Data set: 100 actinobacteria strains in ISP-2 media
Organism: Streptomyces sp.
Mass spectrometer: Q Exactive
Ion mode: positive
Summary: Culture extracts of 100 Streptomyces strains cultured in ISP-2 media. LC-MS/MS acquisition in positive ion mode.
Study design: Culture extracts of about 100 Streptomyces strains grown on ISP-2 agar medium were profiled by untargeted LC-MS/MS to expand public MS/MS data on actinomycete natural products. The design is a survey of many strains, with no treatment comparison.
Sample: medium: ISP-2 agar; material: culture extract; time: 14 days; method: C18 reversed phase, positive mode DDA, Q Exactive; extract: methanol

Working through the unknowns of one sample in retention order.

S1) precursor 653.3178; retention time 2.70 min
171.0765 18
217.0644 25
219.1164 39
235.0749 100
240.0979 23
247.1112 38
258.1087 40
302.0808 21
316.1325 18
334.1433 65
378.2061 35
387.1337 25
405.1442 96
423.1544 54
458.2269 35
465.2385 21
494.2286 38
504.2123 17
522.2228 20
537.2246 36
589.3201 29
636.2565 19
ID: Fragments with one fitting formula: 171.0765 C7H11N2O3+.

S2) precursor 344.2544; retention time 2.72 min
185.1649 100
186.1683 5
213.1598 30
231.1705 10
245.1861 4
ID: [M+H]+ of C17H33N3O4; a weak lead is Ile-Val-Leu, CCC(C)C(N)C(=O)NC(C(=O)NC(CC(C)C)C(=O)O)C(C)C or something close to it. Class: Polypeptides. (p = 0.50).
Assigned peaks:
m/z 185.1649 C10H21N2O+
m/z 213.1598 C11H21N2O2+
m/z 231.1705 C11H23N2O3+
m/z 245.1861 C12H25N2O3+ loss of C5H9NO

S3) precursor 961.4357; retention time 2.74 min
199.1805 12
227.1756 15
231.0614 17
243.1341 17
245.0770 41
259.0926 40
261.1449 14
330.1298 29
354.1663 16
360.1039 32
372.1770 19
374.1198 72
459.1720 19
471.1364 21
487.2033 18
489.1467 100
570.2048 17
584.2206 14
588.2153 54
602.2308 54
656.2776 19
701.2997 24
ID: Tentative composition C40H65N8O19+. (p = 0.61).
Assigned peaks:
m/z 199.1805 C11H23N2O+
m/z 227.1756 C12H23N2O2+
m/z 231.0614 C8H11N2O6+
m/z 243.1341 C11H19N2O4+
m/z 245.0770 C9H13N2O6+
m/z 259.0926 C10H15N2O6+
m/z 261.1449 C11H21N2O5+
m/z 330.1298 C13H20N3O7+
m/z 354.1663 C16H24N3O6+
m/z 360.1039 C13H18N3O9+
m/z 374.1198 C14H20N3O9+

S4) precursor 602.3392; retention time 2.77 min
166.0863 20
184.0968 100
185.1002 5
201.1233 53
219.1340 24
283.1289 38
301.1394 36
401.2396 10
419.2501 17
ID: [M+H]+ of C27H47N5O10; a weak lead is O=C1CCC(=O)N(O)CCCCCNC(=O)CCC(=O)N(O)CCCCCOC(=O)CCC(=O)N(O)CCCCCN1 or something close to it. (p = 0.52).
Structure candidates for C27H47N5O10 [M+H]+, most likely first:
O=C1CCC(=O)N(O)CCCCCNC(=O)CCC(=O)N(O)CCCCCOC(=O)CCC(=O)N(O)CCCCCN1 28%
not listed 72%
Assigned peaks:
m/z 166.0863 C9H12NO2+
m/z 184.0968 C9H14NO3+
m/z 201.1233 C9H17N2O3+
m/z 219.1340 C9H19N2O4+
m/z 283.1289 C13H19N2O5+
m/z 301.1394 C13H21N2O6+
m/z 419.2501 C18H35N4O7+

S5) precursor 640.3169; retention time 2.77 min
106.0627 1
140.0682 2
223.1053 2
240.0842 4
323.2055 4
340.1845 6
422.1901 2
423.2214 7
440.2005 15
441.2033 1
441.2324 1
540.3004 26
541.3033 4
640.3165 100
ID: Ion C27H47N5NaO11+, likely [M+Na]+ of C27H47N5O11; structure open. Class: Fatty Acyls. (p = 0.87).
Assigned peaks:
m/z 106.0627 C5H9NNa+
m/z 140.0682 C5H11NNaO2+
m/z 223.1053 C9H16N2NaO3+
m/z 240.0842 C9H15NNaO5+
m/z 323.2055 C14H28N4NaO3+
m/z 340.1845 C14H27N3NaO5+
m/z 422.1901 C18H29N3NaO7+
m/z 440.2005 C18H31N3NaO8+
m/z 540.3004 C23H43N5NaO8+
m/z 640.3165 precursor

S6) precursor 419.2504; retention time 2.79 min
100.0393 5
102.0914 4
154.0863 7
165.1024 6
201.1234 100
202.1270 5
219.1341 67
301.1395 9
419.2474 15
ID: [M+H]+ of C18H34N4O7; a weak lead is bisucaberin B, NCCCCCN(O)C(=O)CCC(=O)NCCCCCN(O)C(=O)CCC(=O)O or something close to it. Class: Fatty Acyls. (p = 0.52).
Structure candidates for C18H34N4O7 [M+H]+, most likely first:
bisucaberin B, NCCCCCN(O)C(=O)CCC(=O)NCCCCCN(O)C(=O)CCC(=O)O 31%
not listed 69%
Assigned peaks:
m/z 100.0393 C4H6NO2+
m/z 102.0914 C5H12NO+
m/z 154.0863 C8H12NO2+
m/z 165.1024 C9H13N2O+
m/z 201.1234 C9H17N2O3+
m/z 219.1341 C9H19N2O4+
m/z 301.1395 C13H21N2O6+
m/z 419.2474 precursor

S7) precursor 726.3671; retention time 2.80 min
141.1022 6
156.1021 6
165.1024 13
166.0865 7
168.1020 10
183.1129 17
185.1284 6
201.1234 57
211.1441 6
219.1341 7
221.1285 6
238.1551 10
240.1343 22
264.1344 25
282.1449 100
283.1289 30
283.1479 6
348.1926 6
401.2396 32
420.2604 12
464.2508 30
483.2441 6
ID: Fragments with one fitting formula: 168.1020 C9H14NO2+, 166.0865 C9H12NO2+, 165.1024 C9H13N2O+, 156.1021 C8H14NO2+, 141.1022 C7H13N2O+.

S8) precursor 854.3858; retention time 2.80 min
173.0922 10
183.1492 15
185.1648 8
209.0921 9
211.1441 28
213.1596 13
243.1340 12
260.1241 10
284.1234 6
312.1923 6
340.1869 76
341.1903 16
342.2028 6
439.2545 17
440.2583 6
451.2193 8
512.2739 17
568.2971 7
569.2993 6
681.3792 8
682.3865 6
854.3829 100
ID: Fragments with one fitting formula: 173.0922 C7H13N2O3+.

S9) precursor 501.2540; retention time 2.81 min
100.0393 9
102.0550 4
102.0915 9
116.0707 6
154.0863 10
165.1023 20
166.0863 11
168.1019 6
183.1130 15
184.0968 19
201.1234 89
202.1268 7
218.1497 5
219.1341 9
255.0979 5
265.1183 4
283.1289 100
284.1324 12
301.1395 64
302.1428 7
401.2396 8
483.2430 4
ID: Ion C22H37N4O9+, likely [M+H]+ of C22H36N4O9; structure open. (p = 0.83).
Structure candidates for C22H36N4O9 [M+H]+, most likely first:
O=C1CCC(=O)OC(=O)CCC(=O)N(O)CCCCCNC(=O)CCC(=O)N(O)CCCCCN1 (in silico) 17%
not listed 83%
Assigned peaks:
m/z 100.0393 C4H6NO2+
m/z 102.0550 C4H8NO2+
m/z 102.0915 C5H12NO+
m/z 116.0707 C5H10NO2+
m/z 154.0863 C8H12NO2+
m/z 165.1023 C9H13N2O+
m/z 166.0863 C9H12NO2+
m/z 168.1019 C9H14NO2+
m/z 183.1130 C9H15N2O2+
m/z 184.0968 C9H14NO3+
m/z 201.1234 C9H17N2O3+
m/z 218.1497 C9H20N3O3+
m/z 219.1341 C9H19N2O4+
m/z 255.0979 C11H15N2O5+
m/z 265.1183 C13H17N2O4+
m/z 283.1289 C13H19N2O5+
m/z 301.1395 C13H21N2O6+
m/z 401.2396 C18H33N4O6+

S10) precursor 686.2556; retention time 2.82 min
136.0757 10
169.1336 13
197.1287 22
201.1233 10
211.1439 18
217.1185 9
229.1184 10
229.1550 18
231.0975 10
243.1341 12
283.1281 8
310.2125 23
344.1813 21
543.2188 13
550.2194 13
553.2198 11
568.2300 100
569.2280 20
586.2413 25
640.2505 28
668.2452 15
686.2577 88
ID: Neutral losses: H2O to 668.2452, CH2O2 to 640.2505. Fragments with one fitting formula: 169.1336 C9H17N2O+, 136.0757 C8H10NO+. Formula candidates: C33H40N3O13+, score 0.38.

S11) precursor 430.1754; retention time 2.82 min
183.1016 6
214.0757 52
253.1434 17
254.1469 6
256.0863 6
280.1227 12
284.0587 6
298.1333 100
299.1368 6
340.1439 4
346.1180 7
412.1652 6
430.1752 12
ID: Neutral losses: C5H8O4 to 298.1333.

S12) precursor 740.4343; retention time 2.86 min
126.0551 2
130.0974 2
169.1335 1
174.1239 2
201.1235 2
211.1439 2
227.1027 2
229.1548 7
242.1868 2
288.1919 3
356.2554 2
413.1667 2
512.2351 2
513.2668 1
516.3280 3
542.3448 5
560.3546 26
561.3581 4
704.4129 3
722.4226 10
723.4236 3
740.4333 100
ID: Neutral losses: H2O to 722.4226, 2 H2O to 704.4129. Fragments with one fitting formula: 174.1239 C7H16N3O2+, 169.1335 C9H17N2O+, 130.0974 C5H12N3O+, 126.0551 C6H8NO2+. Formula candidates: C38H58N7O8+, score 0.11.

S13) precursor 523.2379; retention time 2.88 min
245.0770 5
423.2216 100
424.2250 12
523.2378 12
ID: Ion C22H36N4NaO9+, likely [M+Na]+ of C22H36N4O9; structure open. Another ion of the same compound would help confirm this. (p = 0.81).
Assigned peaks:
m/z 245.0770 C9H13N2O6+
m/z 423.2216 C18H32N4NaO6+
m/z 523.2378 precursor

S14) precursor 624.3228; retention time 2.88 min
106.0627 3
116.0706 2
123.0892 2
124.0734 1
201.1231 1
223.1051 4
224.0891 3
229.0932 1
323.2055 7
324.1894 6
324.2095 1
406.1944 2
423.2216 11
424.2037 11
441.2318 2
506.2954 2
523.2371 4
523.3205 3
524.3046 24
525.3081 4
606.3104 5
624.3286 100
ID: Fragments with one fitting formula: 116.0706 C5H10NO2+.

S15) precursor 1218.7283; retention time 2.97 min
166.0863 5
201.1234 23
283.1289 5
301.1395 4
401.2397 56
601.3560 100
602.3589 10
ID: Composition C54H100N13O18+; not identified further. Another ion of the same compound would help confirm this. Some main peaks are unassigned, so the spectrum may be mixed.
